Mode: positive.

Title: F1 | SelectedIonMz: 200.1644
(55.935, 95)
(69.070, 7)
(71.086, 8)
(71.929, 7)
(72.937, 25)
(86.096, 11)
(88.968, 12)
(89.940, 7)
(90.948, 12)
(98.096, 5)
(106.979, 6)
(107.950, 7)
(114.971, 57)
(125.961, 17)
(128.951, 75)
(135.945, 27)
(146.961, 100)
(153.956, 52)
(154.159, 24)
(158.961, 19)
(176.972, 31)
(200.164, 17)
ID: Tentative composition C11H22NO2+. Some main peaks are unassigned, so the spectrum may be mixed. RT 66 s.

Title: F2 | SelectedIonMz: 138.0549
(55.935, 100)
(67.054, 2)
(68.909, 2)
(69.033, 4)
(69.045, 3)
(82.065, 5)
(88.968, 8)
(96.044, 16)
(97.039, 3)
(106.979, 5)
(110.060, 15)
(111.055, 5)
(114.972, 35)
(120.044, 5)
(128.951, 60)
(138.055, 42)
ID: Ion formula C7H8NO2+; adduct and structure open. Some main peaks are unassigned, so the spectrum may be mixed. RT 70 s.

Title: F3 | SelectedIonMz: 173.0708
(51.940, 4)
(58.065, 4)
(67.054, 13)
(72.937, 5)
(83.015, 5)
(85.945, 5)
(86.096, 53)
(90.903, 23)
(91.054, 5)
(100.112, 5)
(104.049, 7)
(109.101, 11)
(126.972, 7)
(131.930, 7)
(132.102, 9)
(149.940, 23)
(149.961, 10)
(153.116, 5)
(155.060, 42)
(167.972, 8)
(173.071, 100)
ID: Tentative composition C10H9N2O+. RT 70 s.

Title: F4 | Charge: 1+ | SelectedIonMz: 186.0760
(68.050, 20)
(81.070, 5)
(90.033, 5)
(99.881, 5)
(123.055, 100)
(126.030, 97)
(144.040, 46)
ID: Ion formula C8H12NO4+; adduct and structure open. A better scan would help confirm this. RT 81 s.

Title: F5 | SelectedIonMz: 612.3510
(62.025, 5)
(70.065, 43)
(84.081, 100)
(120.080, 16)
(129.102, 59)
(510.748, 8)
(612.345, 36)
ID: Fragments with one fitting formula: 129.102 C6H13N2O+, 120.080 C8H10N+, 84.081 C5H10N+, 70.065 C4H8N+. Often a marker: 120.080 (phenylalanine immonium), 84.081 (lysine or pipecolate immonium), 70.065 (proline immonium); isomers are possible. No confident formula. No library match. RT 211 s.

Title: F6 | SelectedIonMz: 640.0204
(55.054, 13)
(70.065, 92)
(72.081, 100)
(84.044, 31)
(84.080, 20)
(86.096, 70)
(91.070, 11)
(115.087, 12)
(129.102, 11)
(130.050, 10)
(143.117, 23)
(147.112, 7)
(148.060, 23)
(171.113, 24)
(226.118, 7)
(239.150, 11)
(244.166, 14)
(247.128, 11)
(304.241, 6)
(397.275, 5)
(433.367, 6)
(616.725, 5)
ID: Fragments with one fitting formula: 171.113 C8H15N2O2+, 130.050 C5H8NO3+, 129.102 C6H13N2O+, 115.087 C5H11N2O+, 86.096 C5H12N+, 84.080 C5H10N+, 84.044 C4H6NO+, 72.081 C4H10N+, 70.065 C4H8N+, 55.054 C4H7+. Often a marker: 86.096 (leucine or isoleucine immonium), 84.080 (lysine or pipecolate immonium), 84.044 (glutamate or glutamine fragment); isomers are possible. No confident formula. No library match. RT 231 s.

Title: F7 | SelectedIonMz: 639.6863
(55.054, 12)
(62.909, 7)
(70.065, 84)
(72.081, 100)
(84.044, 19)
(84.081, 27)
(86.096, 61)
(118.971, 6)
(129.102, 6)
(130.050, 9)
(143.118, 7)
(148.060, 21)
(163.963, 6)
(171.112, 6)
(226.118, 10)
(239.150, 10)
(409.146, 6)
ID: Fragments with one fitting formula: 148.060 C5H10NO4+, 143.118 C7H15N2O+, 130.050 C5H8NO3+, 129.102 C6H13N2O+, 86.096 C5H12N+, 84.081 C5H10N+, 84.044 C4H6NO+, 72.081 C4H10N+, 70.065 C4H8N+, 55.054 C4H7+. Often a marker: 86.096 (leucine or isoleucine immonium), 84.081 (lysine or pipecolate immonium), 84.044 (glutamate or glutamine fragment); isomers are possible. Formula candidates: C40H87N4O+ (score 0.15, explains 63%). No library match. RT 232 s.

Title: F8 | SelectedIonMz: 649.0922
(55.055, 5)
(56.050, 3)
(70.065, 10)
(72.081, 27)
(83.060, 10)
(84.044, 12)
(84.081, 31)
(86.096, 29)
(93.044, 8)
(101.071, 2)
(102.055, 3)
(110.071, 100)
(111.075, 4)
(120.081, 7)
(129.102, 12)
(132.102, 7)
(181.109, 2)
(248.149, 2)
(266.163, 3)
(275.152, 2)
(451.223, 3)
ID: Fragments with one fitting formula: 132.102 C6H14NO2+, 129.102 C6H13N2O+, 120.081 C8H10N+, 110.071 C5H8N3+, 93.044 C5H5N2+, 86.096 C5H12N+, 84.081 C5H10N+, 84.044 C4H6NO+, 83.060 C4H7N2+, 72.081 C4H10N+, 70.065 C4H8N+, 55.055 C4H7+. Often a marker: 110.071 (histidine immonium), 86.096 (leucine or isoleucine immonium), 84.081 (lysine or pipecolate immonium); isomers are possible. No confident formula. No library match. RT 232 s.

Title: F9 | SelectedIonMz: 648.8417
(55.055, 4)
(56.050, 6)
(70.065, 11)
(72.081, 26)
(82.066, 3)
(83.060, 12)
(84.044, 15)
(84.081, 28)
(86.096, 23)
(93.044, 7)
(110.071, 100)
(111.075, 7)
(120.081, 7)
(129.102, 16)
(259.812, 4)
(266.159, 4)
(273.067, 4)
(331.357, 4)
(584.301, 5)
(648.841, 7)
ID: Fragments with one fitting formula: 129.102 C6H13N2O+, 120.081 C8H10N+, 110.071 C5H8N3+, 93.044 C5H5N2+, 86.096 C5H12N+, 84.081 C5H10N+, 84.044 C4H6NO+, 83.060 C4H7N2+, 72.081 C4H10N+, 70.065 C4H8N+, 56.050 C3H6N+. Often a marker: 110.071 (histidine immonium), 86.096 (leucine or isoleucine immonium), 84.081 (lysine or pipecolate immonium); isomers are possible. No confident formula. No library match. RT 233 s.

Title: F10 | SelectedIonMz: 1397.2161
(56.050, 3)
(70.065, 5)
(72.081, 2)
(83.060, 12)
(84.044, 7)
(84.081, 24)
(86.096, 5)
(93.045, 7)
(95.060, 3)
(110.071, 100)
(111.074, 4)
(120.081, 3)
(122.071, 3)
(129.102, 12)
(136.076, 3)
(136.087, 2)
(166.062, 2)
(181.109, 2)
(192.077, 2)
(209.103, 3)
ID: Fragments with one fitting formula: 129.102 C6H13N2O+, 110.071 C5H8N3+, 93.045 C5H5N2+, 86.096 C5H12N+, 84.081 C5H10N+, 84.044 C4H6NO+, 83.060 C4H7N2+. Often a marker: 110.071 (histidine immonium), 84.081 (lysine or pipecolate immonium); isomers are possible. No confident formula. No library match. RT 234 s.

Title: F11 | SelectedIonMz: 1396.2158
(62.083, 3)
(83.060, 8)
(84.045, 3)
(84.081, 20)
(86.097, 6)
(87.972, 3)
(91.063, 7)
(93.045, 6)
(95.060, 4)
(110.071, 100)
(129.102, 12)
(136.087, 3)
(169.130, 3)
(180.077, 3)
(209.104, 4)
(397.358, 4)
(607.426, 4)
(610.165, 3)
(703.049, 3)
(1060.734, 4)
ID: Fragments with one fitting formula: 129.102 C6H13N2O+, 110.071 C5H8N3+, 93.045 C5H5N2+, 86.097 C5H12N+, 84.081 C5H10N+, 83.060 C4H7N2+. Often a marker: 110.071 (histidine immonium), 84.081 (lysine or pipecolate immonium); isomers are possible. No confident formula. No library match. RT 235 s.

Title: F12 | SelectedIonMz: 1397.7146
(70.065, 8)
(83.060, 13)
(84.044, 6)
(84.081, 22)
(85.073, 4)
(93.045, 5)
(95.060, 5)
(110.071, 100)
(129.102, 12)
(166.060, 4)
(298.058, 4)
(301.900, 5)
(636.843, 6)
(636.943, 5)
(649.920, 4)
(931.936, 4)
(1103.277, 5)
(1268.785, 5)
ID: Fragments with one fitting formula: 129.102 C6H13N2O+, 110.071 C5H8N3+, 93.045 C5H5N2+, 84.081 C5H10N+, 84.044 C4H6NO+, 83.060 C4H7N2+, 70.065 C4H8N+. Often a marker: 110.071 (histidine immonium), 84.081 (lysine or pipecolate immonium); isomers are possible. No confident formula. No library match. RT 235 s.

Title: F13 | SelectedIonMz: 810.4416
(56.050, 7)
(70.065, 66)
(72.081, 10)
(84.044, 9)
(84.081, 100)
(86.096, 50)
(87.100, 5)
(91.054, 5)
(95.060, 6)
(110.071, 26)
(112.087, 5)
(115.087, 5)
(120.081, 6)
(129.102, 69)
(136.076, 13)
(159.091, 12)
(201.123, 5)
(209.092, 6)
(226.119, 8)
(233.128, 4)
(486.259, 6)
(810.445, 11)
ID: Fragments with one fitting formula: 159.091 C10H11N2+, 136.076 C8H10NO+, 129.102 C6H13N2O+, 120.081 C8H10N+, 110.071 C5H8N3+, 95.060 C5H7N2+, 86.096 C5H12N+, 84.081 C5H10N+, 84.044 C4H6NO+, 72.081 C4H10N+, 70.065 C4H8N+, 56.050 C3H6N+. Often a marker: 110.071 (histidine immonium), 86.096 (leucine or isoleucine immonium), 84.081 (lysine or pipecolate immonium); isomers are possible. No confident formula. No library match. RT 266 s.

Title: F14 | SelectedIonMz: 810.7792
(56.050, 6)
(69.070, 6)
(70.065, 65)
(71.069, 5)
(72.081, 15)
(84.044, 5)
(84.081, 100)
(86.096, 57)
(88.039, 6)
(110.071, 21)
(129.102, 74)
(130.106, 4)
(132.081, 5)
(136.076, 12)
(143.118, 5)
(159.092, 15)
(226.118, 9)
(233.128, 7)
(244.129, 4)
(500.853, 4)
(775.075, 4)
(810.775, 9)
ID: Fragments with one fitting formula: 159.092 C10H11N2+, 143.118 C7H15N2O+, 136.076 C8H10NO+, 129.102 C6H13N2O+, 110.071 C5H8N3+, 88.039 C3H6NO2+, 86.096 C5H12N+, 84.081 C5H10N+, 84.044 C4H6NO+, 72.081 C4H10N+, 70.065 C4H8N+, 69.070 C5H9+, 56.050 C3H6N+. Often a marker: 110.071 (histidine immonium), 86.096 (leucine or isoleucine immonium), 84.081 (lysine or pipecolate immonium); isomers are possible. No confident formula. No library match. RT 266 s.

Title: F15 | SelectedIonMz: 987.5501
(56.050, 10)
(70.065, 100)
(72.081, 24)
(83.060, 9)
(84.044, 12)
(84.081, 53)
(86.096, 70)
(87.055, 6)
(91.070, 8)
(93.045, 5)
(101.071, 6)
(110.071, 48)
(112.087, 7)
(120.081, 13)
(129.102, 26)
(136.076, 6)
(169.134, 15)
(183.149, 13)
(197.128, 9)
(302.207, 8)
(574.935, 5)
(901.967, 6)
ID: Fragments with one fitting formula: 169.134 C9H17N2O+, 136.076 C8H10NO+, 129.102 C6H13N2O+, 120.081 C8H10N+, 112.087 C5H10N3+, 110.071 C5H8N3+, 101.071 C4H9N2O+, 93.045 C5H5N2+, 87.055 C3H7N2O+, 86.096 C5H12N+, 84.081 C5H10N+, 84.044 C4H6NO+, 83.060 C4H7N2+, 72.081 C4H10N+, 70.065 C4H8N+, 56.050 C3H6N+. Often a marker: 110.071 (histidine immonium), 86.096 (leucine or isoleucine immonium), 84.081 (lysine or pipecolate immonium); isomers are possible. No confident formula. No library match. RT 269 s.

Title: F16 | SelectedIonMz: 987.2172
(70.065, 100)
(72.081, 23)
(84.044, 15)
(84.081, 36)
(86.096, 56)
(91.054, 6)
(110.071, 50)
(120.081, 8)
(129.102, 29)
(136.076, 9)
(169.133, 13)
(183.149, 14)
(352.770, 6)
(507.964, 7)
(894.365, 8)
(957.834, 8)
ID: Fragments with one fitting formula: 136.076 C8H10NO+, 129.102 C6H13N2O+, 120.081 C8H10N+, 110.071 C5H8N3+, 91.054 C7H7+, 86.096 C5H12N+, 84.081 C5H10N+, 84.044 C4H6NO+, 72.081 C4H10N+, 70.065 C4H8N+. Often a marker: 110.071 (histidine immonium), 86.096 (leucine or isoleucine immonium), 84.081 (lysine or pipecolate immonium); isomers are possible. No confident formula. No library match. RT 269 s.

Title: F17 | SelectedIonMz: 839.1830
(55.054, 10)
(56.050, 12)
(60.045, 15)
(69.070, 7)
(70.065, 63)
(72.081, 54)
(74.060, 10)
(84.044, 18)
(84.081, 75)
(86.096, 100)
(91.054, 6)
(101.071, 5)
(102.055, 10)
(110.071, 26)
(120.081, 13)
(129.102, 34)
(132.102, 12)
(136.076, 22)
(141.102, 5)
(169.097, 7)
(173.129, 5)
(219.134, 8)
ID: Fragments with one fitting formula: 169.097 C8H13N2O2+, 141.102 C7H13N2O+, 136.076 C8H10NO+, 132.102 C6H14NO2+, 129.102 C6H13N2O+, 120.081 C8H10N+, 110.071 C5H8N3+, 102.055 C4H8NO2+, 91.054 C7H7+, 86.096 C5H12N+, 84.081 C5H10N+, 84.044 C4H6NO+, 74.060 C3H8NO+, 72.081 C4H10N+, 70.065 C4H8N+, 69.070 C5H9+, 60.045 C2H6NO+, 56.050 C3H6N+, 55.054 C4H7+. Often a marker: 136.076 (tyrosine immonium), 110.071 (histidine immonium), 86.096 (leucine or isoleucine immonium); isomers are possible. No confident formula. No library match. RT 272 s.

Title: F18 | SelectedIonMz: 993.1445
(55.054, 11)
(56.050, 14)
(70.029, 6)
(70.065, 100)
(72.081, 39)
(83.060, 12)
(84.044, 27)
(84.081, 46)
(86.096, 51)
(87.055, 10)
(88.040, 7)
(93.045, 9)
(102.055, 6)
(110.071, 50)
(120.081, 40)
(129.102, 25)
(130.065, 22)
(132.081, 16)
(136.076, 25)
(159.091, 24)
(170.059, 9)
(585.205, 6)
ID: Fragments with one fitting formula: 159.091 C10H11N2+, 136.076 C8H10NO+, 132.081 C9H10N+, 130.065 C9H8N+, 129.102 C6H13N2O+, 120.081 C8H10N+, 110.071 C5H8N3+, 102.055 C4H8NO2+, 93.045 C5H5N2+, 88.040 C3H6NO2+, 87.055 C3H7N2O+, 86.096 C5H12N+, 84.081 C5H10N+, 84.044 C4H6NO+, 83.060 C4H7N2+, 72.081 C4H10N+, 70.065 C4H8N+, 70.029 C3H4NO+, 56.050 C3H6N+, 55.054 C4H7+. Often a marker: 159.091 (tryptophan immonium), 136.076 (tyrosine immonium), 130.065 (indole methylene); isomers are possible. No confident formula. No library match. RT 290 s.

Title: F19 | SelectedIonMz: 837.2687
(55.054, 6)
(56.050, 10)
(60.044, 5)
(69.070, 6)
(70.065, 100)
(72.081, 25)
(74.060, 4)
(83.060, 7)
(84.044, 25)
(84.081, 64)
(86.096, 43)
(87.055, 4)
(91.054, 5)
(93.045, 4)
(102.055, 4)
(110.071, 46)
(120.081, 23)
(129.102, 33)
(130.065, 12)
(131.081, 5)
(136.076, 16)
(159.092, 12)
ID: Fragments with one fitting formula: 159.092 C10H11N2+, 136.076 C8H10NO+, 131.081 C5H11N2O2+, 130.065 C9H8N+, 129.102 C6H13N2O+, 120.081 C8H10N+, 110.071 C5H8N3+, 91.054 C7H7+, 86.096 C5H12N+, 84.081 C5H10N+, 84.044 C4H6NO+, 83.060 C4H7N2+, 72.081 C4H10N+, 70.065 C4H8N+, 69.070 C5H9+, 56.050 C3H6N+, 55.054 C4H7+. Often a marker: 136.076 (tyrosine immonium), 120.081 (phenylalanine immonium), 110.071 (histidine immonium); isomers are possible. No confident formula. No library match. RT 294 s.

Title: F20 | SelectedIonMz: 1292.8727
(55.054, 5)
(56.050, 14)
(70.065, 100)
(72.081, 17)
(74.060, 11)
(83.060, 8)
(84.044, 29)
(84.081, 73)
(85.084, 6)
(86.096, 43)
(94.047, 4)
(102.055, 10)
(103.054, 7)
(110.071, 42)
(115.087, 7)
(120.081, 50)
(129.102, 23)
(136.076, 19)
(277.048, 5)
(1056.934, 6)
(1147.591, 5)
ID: Fragments with one fitting formula: 136.076 C8H10NO+, 129.102 C6H13N2O+, 120.081 C8H10N+, 115.087 C5H11N2O+, 110.071 C5H8N3+, 103.054 C8H7+, 102.055 C4H8NO2+, 86.096 C5H12N+, 84.081 C5H10N+, 84.044 C4H6NO+, 83.060 C4H7N2+, 74.060 C3H8NO+, 72.081 C4H10N+, 70.065 C4H8N+, 56.050 C3H6N+. Often a marker: 136.076 (tyrosine immonium), 120.081 (phenylalanine immonium), 110.071 (histidine immonium); isomers are possible. No confident formula. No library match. RT 295 s.

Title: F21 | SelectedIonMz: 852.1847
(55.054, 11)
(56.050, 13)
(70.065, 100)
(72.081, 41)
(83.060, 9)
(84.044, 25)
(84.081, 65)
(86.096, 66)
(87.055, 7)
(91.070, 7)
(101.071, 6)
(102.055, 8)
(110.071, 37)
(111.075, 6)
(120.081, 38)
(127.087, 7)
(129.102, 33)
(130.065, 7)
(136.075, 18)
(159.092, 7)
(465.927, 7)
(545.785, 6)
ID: Fragments with one fitting formula: 159.092 C10H11N2+, 136.075 C8H10NO+, 130.065 C9H8N+, 129.102 C6H13N2O+, 127.087 C6H11N2O+, 120.081 C8H10N+, 110.071 C5H8N3+, 102.055 C4H8NO2+, 101.071 C4H9N2O+, 87.055 C3H7N2O+, 86.096 C5H12N+, 84.081 C5H10N+, 84.044 C4H6NO+, 83.060 C4H7N2+, 72.081 C4H10N+, 70.065 C4H8N+, 56.050 C3H6N+, 55.054 C4H7+. Often a marker: 136.075 (tyrosine immonium), 120.081 (phenylalanine immonium), 110.071 (histidine immonium); isomers are possible. No confident formula. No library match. RT 296 s.

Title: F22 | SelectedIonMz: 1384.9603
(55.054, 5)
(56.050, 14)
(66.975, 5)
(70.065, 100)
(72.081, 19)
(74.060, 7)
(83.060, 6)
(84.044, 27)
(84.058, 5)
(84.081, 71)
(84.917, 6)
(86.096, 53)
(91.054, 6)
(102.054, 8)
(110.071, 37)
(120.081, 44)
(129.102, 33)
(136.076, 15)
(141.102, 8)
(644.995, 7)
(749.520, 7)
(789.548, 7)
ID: Fragments with one fitting formula: 141.102 C7H13N2O+, 136.076 C8H10NO+, 129.102 C6H13N2O+, 120.081 C8H10N+, 110.071 C5H8N3+, 102.054 C4H8NO2+, 91.054 C7H7+, 86.096 C5H12N+, 84.081 C5H10N+, 84.044 C4H6NO+, 83.060 C4H7N2+, 74.060 C3H8NO+, 72.081 C4H10N+, 70.065 C4H8N+, 56.050 C3H6N+. Often a marker: 136.076 (tyrosine immonium), 120.081 (phenylalanine immonium), 110.071 (histidine immonium); isomers are possible. No confident formula. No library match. RT 297 s.

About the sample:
Species: Mus musculus
MS platform: Q Exactive
Study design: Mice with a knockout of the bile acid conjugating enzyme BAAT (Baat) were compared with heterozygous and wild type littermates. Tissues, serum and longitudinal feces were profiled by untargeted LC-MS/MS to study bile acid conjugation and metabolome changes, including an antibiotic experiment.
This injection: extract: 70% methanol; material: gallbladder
Title: BAAT knockout mouse metabolome
Keywords: Mouse, bile acid, BAAT
